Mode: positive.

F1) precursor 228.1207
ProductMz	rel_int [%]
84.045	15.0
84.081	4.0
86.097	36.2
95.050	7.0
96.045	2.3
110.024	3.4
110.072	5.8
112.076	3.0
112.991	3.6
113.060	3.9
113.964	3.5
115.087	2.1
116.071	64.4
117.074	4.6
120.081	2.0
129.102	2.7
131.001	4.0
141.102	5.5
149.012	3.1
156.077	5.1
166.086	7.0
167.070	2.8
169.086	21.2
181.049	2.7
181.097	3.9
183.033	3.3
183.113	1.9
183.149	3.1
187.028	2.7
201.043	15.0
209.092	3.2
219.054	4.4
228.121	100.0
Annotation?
Ion formula probably C9H19NNaO4+. Another ion of the same compound would help confirm this. Retention time: 38 s.
Fragment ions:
  84.045 = C4H6NO+
  84.081 = C5H10N+
  86.097 = C5H12N+
  95.050 = C6H7O+
  112.076 = C6H10NO+
  113.060 = C6H9O2+
  116.071 = C5H10NO2+
  169.086 = C9H13O3+ (loss of H6NNaO)
  228.121 = precursor

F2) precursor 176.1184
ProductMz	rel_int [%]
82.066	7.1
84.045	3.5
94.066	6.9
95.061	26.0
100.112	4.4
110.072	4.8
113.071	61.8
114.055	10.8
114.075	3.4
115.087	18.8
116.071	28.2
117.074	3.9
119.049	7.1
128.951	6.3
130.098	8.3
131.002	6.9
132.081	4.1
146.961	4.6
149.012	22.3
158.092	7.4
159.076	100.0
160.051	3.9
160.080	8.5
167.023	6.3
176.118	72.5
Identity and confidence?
Ion formula probably C10H14N3+. The call may need more than this one scan. Much of the strong signal is not assigned to this ion. Retention time: 39 s.

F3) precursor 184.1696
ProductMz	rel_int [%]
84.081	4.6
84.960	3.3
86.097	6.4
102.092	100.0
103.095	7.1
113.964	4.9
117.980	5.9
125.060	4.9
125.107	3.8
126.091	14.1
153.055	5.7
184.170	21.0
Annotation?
Likely formula C11H21NO ([M+H]+, ion C11H22NO+). Retention time: 39 s.
Fragment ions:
  84.081 = C5H10N+
  86.097 = C5H12N+ (loss of C6H10O)
  102.092 = C5H12NO+ (loss of C6H10)
  126.091 = C7H12NO+ (loss of C4H10)
  184.170 = precursor

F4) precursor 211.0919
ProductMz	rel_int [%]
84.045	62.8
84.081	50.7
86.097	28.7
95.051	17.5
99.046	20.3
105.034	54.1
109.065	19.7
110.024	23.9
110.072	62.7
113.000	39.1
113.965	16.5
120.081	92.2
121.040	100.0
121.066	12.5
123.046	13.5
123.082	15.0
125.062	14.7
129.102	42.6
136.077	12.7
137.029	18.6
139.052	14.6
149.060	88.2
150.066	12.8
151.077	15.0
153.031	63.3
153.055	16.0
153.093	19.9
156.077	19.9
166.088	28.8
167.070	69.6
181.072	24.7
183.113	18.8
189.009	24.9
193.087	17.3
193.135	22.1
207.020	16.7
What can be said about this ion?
Low-mass fragments fit 120.081 C8H10N+, 109.065 C7H9O+, 86.097 C5H12N+, 84.081 C5H10N+, 84.045 C4H6NO+. Retention time: 40 s.

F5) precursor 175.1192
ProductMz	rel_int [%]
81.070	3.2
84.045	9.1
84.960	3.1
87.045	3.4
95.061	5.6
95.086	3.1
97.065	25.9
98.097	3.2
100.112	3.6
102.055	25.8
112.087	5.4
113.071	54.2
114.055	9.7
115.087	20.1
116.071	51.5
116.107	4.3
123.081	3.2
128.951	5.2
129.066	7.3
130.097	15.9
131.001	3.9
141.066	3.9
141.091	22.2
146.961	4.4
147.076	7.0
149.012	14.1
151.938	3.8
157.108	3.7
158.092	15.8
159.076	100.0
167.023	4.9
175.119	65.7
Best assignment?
Ion formula C6H15N4O2+; adduct and structure open. Retention time: 41 s.
Fragment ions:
  84.045 = C4H6NO+ (loss of C2H9N3O)
  95.061 = C5H7N2+ (loss of CH8N2O2)
  102.055 = C4H8NO2+ (loss of C2H7N3)
  112.087 = C5H10N3+ (loss of CH5NO2)
  113.071 = C5H9N2O+ (loss of CH6N2O)
  114.055 = C5H8NO2+ (loss of CH7N3)
  115.087 = C5H11N2O+ (loss of CH4N2O)
  116.071 = C5H10NO2+ (loss of CH5N3)
  129.066 = C5H9N2O2+ (loss of CH6N2)
  130.097 = C5H12N3O+ (loss of CH3NO)
  158.092 = C6H12N3O2+ (loss of NH3)
  175.119 = precursor

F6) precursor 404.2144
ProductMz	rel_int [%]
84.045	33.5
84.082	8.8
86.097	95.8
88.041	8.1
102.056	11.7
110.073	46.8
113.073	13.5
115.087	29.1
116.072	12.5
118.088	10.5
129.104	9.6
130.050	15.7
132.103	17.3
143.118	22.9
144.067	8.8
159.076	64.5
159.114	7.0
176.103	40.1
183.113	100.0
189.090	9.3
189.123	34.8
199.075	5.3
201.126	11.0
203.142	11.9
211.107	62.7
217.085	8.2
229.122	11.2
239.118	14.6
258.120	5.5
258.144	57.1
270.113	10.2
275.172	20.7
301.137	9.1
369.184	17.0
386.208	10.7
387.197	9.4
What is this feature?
[M+H]+ of C16H29N5O7; a weak lead is CC(C)C(NC(=O)C(N)CCC(=O)O)C(=O)NC(CCCNC(N)=O)C(=O)O or something close to it. Retention time: 41 s.
Chance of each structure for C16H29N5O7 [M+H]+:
  63% CC(C)C(NC(=O)C(N)CCC(=O)O)C(=O)NC(CCCNC(N)=O)C(=O)O
  37% not listed
Fragment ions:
  84.045 = C4H6NO+
  86.097 = C5H12N+
  115.087 = C5H11N2O+
  130.050 = C5H8NO3+
  132.103 = C6H14NO2+
  143.118 = C7H15N2O+
  159.076 = C6H11N2O3+
  176.103 = C6H14N3O3+
  183.113 = C9H15N2O2+
  189.123 = C8H17N2O3+
  199.075 = C13H11O2+
  201.126 = C12H15N3+•
  203.142 = C12H17N3+•
  211.107 = C10H15N2O3+
  239.118 = C15H15N2O+
  258.120 = C9H16N5O4+
  258.144 = C11H20N3O4+
  275.172 = C11H23N4O4+

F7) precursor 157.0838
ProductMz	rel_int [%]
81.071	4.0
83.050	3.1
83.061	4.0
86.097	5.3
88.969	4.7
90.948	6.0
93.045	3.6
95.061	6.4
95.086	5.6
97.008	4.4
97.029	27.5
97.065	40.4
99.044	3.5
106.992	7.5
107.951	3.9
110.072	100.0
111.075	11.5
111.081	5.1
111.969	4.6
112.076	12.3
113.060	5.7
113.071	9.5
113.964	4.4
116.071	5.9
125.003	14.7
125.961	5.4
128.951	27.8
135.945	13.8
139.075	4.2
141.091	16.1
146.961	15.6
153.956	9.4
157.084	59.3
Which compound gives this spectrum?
Ion formula probably C6H14NaO3+. The call may need more than this one scan. Retention time: 42 s.

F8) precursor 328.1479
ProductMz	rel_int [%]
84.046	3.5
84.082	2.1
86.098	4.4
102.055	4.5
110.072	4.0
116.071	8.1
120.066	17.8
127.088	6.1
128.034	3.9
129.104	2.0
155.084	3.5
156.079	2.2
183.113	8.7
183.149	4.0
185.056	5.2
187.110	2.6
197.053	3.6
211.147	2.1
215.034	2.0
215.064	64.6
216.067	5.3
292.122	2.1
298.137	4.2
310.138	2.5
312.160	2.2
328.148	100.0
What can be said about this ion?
Ion formula probably C12H23N3NaO6+. Retention time: 42 s.
Fragment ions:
  102.055 = C4H8NO2+
  110.072 = C5H8N3+
  116.071 = C5H10NO2+
  120.066 = C4H10NO3+
  128.034 = C5H6NO3+
  183.113 = C9H15N2O2+
  183.149 = C10H19N2O+
  185.056 = C7H9N2O4+
  197.053 = C6H10N2NaO4+
  215.064 = C6H12N2NaO5+
  298.137 = C11H21N3NaO5+ (loss of CH2O)
  328.148 = precursor

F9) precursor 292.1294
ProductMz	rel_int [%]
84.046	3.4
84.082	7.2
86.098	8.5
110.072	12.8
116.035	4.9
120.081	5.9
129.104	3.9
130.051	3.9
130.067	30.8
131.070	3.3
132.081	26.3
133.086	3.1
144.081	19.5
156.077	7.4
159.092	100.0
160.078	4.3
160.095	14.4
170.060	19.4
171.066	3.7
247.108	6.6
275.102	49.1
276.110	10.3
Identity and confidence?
Likely Trp-Ser, NC(Cc1c[nH]c2ccccc12)C(=O)NC(CO)C(=O)O or a close isomer (C14H17N3O4, [M+H]+). Retention time: 42 s.
Chance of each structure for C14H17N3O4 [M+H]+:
  73% Trp-Ser, NC(Cc1c[nH]c2ccccc12)C(=O)NC(CO)C(=O)O
  27% not listed
Fragment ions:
  110.072 = C5H8N3+
  116.035 = C4H6NO3+
  120.081 = C8H10N+
  132.081 = C9H10N+
  144.081 = C10H10N+
  156.077 = C6H10N3O2+
  159.092 = C10H11N2+
  170.060 = C11H8NO+
  247.108 = C13H15N2O3+ (loss of CH3NO)
  275.102 = C14H15N2O4+ (loss of NH3)
  276.110 = C14H16N2O4+•

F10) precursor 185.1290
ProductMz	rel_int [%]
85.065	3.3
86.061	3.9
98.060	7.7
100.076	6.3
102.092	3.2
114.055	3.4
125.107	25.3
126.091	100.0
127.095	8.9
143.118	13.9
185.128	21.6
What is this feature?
Likely formula C9H16N2O2 ([M+H]+, ion C9H17N2O2+). Retention time: 43 s.
Chance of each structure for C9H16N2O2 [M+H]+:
  47% N-[3-(2-oxopyrrolidin-1-yl)propyl]acetamide, CC(=O)NCCCN1CCCC1=O
  53% not listed
Fragment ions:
  98.060 = C5H8NO+ (loss of C4H9NO)
  100.076 = C5H10NO+ (loss of C4H7NO)
  125.107 = C7H13N2+ (loss of C2H4O2)
  126.091 = C7H12NO+ (loss of C2H5NO)
  143.118 = C7H15N2O+ (loss of C2H2O)
  185.128 = precursor

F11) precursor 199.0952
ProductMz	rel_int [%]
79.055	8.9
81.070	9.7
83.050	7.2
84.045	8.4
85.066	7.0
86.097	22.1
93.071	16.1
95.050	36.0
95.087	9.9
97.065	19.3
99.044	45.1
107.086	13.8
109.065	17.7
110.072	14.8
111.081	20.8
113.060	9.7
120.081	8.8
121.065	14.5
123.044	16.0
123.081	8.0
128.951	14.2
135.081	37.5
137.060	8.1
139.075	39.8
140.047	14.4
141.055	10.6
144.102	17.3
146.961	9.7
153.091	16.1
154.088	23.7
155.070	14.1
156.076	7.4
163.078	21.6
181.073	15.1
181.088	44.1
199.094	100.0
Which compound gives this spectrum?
Low-mass fragments fit 156.076 C6H10N3O2+, 155.070 C8H11O3+, 141.055 C7H9O3+, 135.081 C9H11O+, 123.044 C7H7O2+, 121.065 C8H9O+, 120.081 C8H10N+, 113.060 C6H9O2+, 111.081 C7H11O+, 109.065 C7H9O+, 107.086 C8H11+, 99.044 C5H7O2+, 97.065 C6H9O+, 95.050 C6H7O+, 83.050 C5H7O+, 81.070 C6H9+, 79.055 C6H7+. Retention time: 43 s.

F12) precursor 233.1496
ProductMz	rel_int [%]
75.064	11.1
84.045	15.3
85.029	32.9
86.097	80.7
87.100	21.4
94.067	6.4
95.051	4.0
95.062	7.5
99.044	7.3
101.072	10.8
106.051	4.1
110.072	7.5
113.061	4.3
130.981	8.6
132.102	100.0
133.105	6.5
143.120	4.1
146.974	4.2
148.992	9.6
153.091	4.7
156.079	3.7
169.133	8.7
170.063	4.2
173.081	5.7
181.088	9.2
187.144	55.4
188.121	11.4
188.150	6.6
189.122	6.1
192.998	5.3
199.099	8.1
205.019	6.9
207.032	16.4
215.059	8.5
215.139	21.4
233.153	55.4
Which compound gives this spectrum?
Losses from the precursor: H2O to 215.139, CH2O2 to 187.144. Tentative formulas, best first: C10H21N2O4+ (54% of fragment height). If right, neutral C10H20N2O4, [M+H]+. Under C10H21N2O4+: fragments: 215.139 C10H19N2O3+, 187.144 C9H19N2O2+, 173.081 C8H13O4+, 169.133 C9H17N2O+, 153.091 C9H13O2+, 132.102 C6H14NO2+, 99.044 C5H7O2+, 86.097 C5H12N+, 85.029 C4H5O2+, 84.045 C4H6NO+. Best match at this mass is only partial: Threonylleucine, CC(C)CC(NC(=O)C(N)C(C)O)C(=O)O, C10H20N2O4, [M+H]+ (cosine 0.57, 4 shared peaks). Retention time: 43 s.

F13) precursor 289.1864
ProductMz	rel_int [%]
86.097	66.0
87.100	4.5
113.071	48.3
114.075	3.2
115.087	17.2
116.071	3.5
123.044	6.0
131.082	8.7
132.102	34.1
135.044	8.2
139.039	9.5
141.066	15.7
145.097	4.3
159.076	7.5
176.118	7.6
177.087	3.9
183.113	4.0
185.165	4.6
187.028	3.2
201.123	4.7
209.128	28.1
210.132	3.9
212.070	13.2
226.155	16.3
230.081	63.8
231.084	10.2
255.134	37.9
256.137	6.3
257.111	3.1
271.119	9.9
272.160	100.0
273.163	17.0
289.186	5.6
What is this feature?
Ion formula probably C12H25N4O4+. Retention time: 43 s.
Fragment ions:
  86.097 = C5H12N+
  113.071 = C5H9N2O+
  115.087 = C5H11N2O+
  123.044 = C7H7O2+
  131.082 = C5H11N2O2+
  132.102 = C6H14NO2+
  135.044 = C8H7O2+
  139.039 = C7H7O3+
  141.066 = C6H9N2O2+
  145.097 = C6H13N2O2+
  159.076 = C6H11N2O3+
  176.118 = C10H14N3+
  183.113 = C9H15N2O2+
  185.165 = C10H21N2O+
  201.123 = C9H17N2O3+ (loss of C3H8N2O)
  209.128 = C11H17N2O2+ (loss of CH8N2O2)
  226.155 = C11H20N3O2+ (loss of CH5NO2)
  272.160 = C12H22N3O4+ (loss of NH3)
  289.186 = precursor

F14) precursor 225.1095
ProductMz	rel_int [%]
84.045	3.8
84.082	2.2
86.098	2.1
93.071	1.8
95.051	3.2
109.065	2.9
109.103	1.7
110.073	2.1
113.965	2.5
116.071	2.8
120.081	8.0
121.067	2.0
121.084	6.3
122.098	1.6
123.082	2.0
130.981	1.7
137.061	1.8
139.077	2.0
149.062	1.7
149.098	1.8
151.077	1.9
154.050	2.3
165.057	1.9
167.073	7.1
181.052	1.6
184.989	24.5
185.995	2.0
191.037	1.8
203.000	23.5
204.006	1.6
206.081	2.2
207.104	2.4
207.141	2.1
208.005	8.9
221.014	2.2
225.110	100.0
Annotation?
Low-mass fragments fit 120.081 C8H10N+, 116.071 C5H10NO2+. Retention time: 45 s.

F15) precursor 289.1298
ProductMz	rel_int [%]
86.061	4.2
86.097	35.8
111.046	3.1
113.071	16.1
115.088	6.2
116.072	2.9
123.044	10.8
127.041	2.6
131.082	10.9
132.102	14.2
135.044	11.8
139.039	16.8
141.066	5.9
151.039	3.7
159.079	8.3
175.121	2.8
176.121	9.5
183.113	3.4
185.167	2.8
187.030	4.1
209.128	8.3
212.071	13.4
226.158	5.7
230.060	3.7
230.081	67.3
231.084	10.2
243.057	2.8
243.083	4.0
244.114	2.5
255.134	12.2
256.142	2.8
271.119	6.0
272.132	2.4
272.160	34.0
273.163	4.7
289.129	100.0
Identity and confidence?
Likely formula C14H16N4O3 ([M+H]+, ion C14H17N4O3+). A better scan would help confirm this. Retention time: 45 s.
Fragment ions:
  86.061 = C4H8NO+
  86.097 = C5H12N+
  113.071 = C5H9N2O+
  123.044 = C7H7O2+
  131.082 = C5H11N2O2+
  135.044 = C8H7O2+
  139.039 = C7H7O3+
  141.066 = C6H9N2O2+
  151.039 = C8H7O3+
  159.079 = C9H9N3+•
  212.071 = C13H10NO2+ (loss of CH7N3O)
  230.081 = C13H12NO3+ (loss of CH5N3)
  271.119 = C14H15N4O2+ (loss of H2O)
  289.129 = precursor

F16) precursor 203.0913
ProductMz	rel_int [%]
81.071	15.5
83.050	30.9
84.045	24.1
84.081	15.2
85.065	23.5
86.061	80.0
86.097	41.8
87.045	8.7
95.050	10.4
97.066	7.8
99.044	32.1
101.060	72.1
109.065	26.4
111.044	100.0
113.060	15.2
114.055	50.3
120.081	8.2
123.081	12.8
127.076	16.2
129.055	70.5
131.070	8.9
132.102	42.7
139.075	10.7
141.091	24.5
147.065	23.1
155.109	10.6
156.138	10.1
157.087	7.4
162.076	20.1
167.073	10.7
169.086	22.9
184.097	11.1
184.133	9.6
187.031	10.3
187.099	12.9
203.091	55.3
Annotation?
Losses from the precursor: CH2O2 + H2O to 139.075. Low-mass fragments fit 157.087 C8H13O3+, 141.091 C8H13O2+, 131.070 C6H11O3+, 129.055 C6H9O3+, 127.076 C7H11O2+, 120.081 C8H10N+, 113.060 C6H9O2+, 111.044 C6H7O2+, 109.065 C7H9O+, 101.060 C5H9O2+, 99.044 C5H7O2+, 95.050 C6H7O+, 87.045 C4H7O2+, 86.061 C4H8NO+, 85.065 C5H9O+, 84.081 C5H10N+, 84.045 C4H6NO+, 83.050 C5H7O+, 81.071 C6H9+. Retention time: 47 s.

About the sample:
Species: Homo sapiens
Mass spectrometer: Q Exactive
Preparation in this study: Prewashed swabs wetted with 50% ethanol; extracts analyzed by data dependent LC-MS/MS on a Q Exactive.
Material: skin and surface swab
Extract: 50% ethanol swab
Dataset: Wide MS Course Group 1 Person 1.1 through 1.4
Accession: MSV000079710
